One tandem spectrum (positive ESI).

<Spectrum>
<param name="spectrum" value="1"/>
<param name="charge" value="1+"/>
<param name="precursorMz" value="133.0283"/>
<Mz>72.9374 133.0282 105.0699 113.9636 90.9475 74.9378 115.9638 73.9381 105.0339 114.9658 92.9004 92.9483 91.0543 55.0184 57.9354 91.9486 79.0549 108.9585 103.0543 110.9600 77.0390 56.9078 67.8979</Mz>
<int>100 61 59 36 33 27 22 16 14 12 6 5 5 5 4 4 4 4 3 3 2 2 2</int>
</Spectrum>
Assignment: Reads as inorganic or metal-containing ion. Observed at 82 s.

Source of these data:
Mass spectrometer: Q Exactive
Study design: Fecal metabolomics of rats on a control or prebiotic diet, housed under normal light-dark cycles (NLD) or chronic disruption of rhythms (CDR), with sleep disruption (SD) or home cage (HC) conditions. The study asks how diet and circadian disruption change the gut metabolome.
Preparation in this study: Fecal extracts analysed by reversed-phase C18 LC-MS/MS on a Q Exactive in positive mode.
Run type: medium control
Project: ONR Primary - Rat - fecal
Keywords: ONR, Stool, metabolomics, sleep, GNPS
Accession: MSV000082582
